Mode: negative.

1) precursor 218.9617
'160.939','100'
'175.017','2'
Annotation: Ion formula probably C8H5Cl2O3-. Much of the strong signal is not assigned to this ion. It comes off at 3390 s. Collision energy 35.

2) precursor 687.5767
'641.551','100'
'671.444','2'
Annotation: Likely inorganic or metal-containing ion. This scan alone may not settle the call. Confidence 0.78. It comes off at 3382 s. Collision energy 35.

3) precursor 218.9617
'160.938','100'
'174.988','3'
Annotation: The ion is C8H5Cl2O3-. This scan alone may not settle the call. Much of the strong signal is not assigned to this ion. It comes off at 3391 s. Collision energy 35.

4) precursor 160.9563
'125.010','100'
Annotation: The ion is C6H3Cl2O-. This scan alone may not settle the call. Much of the strong signal is not assigned to this ion. It comes off at 3388 s. Collision energy 35.

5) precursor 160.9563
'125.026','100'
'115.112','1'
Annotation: The ion is C6H3Cl2O-. This scan alone may not settle the call. Much of the strong signal is not assigned to this ion. It comes off at 3382 s. Collision energy 35.

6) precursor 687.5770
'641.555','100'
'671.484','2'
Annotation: Likely inorganic or metal-containing ion. This scan alone may not settle the call. Confidence 0.78. It comes off at 3389 s. Collision energy 35.

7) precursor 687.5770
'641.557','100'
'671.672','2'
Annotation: Likely inorganic or metal-containing ion. This scan alone may not settle the call. Confidence 0.78. It comes off at 3386 s. Collision energy 35.

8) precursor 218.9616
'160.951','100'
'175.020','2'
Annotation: Ion formula probably C8H5Cl2O3-. Much of the strong signal is not assigned to this ion. It comes off at 3382 s. Collision energy 35.

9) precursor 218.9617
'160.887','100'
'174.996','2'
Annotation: Ion formula probably C8H5Cl2O3-. This scan alone may not settle the call. Much of the strong signal is not assigned to this ion. It comes off at 3384 s. Collision energy 35.

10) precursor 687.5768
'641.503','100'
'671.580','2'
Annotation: Likely inorganic or metal-containing ion. This scan alone may not settle the call. Confidence 0.78. It comes off at 3391 s. Collision energy 35.

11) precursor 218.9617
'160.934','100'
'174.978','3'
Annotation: The ion is C8H5Cl2O3-. This scan alone may not settle the call. Much of the strong signal is not assigned to this ion. It comes off at 3375 s. Collision energy 35.

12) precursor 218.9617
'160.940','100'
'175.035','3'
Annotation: Ion formula probably C8H5Cl2O3-. Much of the strong signal is not assigned to this ion. It comes off at 3373 s. Collision energy 35.

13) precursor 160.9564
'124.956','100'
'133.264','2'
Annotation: The ion is C6H3Cl2O-. This scan alone may not settle the call. It comes off at 3372 s. Collision energy 35.

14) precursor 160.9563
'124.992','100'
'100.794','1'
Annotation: The ion is C6H3Cl2O-. This scan alone may not settle the call. Much of the strong signal is not assigned to this ion. It comes off at 3366 s. Collision energy 35.

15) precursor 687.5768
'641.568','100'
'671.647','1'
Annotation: Likely inorganic or metal-containing ion. This scan alone may not settle the call. Confidence 0.78. It comes off at 3379 s. Collision energy 35.

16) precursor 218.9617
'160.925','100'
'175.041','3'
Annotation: The ion is C8H5Cl2O3-. This scan alone may not settle the call. Much of the strong signal is not assigned to this ion. It comes off at 3386 s. Collision energy 35.

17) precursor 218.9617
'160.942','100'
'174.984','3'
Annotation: The ion is C8H5Cl2O3-. This scan alone may not settle the call. Much of the strong signal is not assigned to this ion. It comes off at 3378 s. Collision energy 35.

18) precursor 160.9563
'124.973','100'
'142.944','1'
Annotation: The ion is C6H3Cl2O-. This scan alone may not settle the call. Much of the strong signal is not assigned to this ion. It comes off at 3381 s. Collision energy 35.

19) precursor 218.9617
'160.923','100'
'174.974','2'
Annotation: Ion formula probably C8H5Cl2O3-. This scan alone may not settle the call. Much of the strong signal is not assigned to this ion. It comes off at 3376 s. Collision energy 35.

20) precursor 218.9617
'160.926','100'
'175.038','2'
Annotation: Ion formula probably C8H5Cl2O3-. This scan alone may not settle the call. Much of the strong signal is not assigned to this ion. It comes off at 3380 s. Collision energy 35.

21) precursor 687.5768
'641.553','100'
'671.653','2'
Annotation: Likely inorganic or metal-containing ion. This scan alone may not settle the call. Confidence 0.78. It comes off at 3388 s. Collision energy 35.

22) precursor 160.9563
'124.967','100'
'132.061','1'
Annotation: Ion formula probably C6H3Cl2O-. Possibly formed in the source. Much of the strong signal is not assigned to this ion. It comes off at 3376 s. Collision energy 35.

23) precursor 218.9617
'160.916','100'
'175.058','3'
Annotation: Ion formula probably C8H5Cl2O3-. This scan alone may not settle the call. Much of the strong signal is not assigned to this ion. It comes off at 3387 s. Collision energy 35.

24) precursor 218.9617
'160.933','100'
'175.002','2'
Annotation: The ion is C8H5Cl2O3-. This scan alone may not settle the call. Much of the strong signal is not assigned to this ion. It comes off at 3372 s. Collision energy 35.

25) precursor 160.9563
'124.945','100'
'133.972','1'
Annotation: The ion is C6H3Cl2O-. This scan alone may not settle the call. Much of the strong signal is not assigned to this ion. It comes off at 3370 s. Collision energy 35.

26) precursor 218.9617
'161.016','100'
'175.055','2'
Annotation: Ion formula probably C8H5Cl2O3-. This scan alone may not settle the call. Much of the strong signal is not assigned to this ion. It comes off at 3368 s. Collision energy 35.

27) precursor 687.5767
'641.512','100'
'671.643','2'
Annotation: Likely inorganic or metal-containing ion. This scan alone may not settle the call. Confidence 0.78. It comes off at 3384 s. Collision energy 35.

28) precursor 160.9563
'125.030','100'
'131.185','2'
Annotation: The ion is C6H3Cl2O-. This scan alone may not settle the call. Much of the strong signal is not assigned to this ion. It comes off at 3368 s. Collision energy 35.

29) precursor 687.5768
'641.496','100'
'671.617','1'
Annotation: Likely inorganic or metal-containing ion. This scan alone may not settle the call. Confidence 0.78. It comes off at 3380 s. Collision energy 35.

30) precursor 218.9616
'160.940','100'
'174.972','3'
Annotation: C8H5Cl2O3-; most likely C8H6Cl2O3 as [M-H]-. No structure assigned. Much of the strong signal is not assigned to this ion. It comes off at 3370 s. Collision energy 35.

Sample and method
Listed for the study as a whole: Jatropha curcas, blank sample
Acquired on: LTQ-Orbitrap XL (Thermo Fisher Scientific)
This injection: dev stage: stage 3; tissue: fruit; isolate: KDRI2022_SE15_JC0003; organism: Jatropha curcas
Title: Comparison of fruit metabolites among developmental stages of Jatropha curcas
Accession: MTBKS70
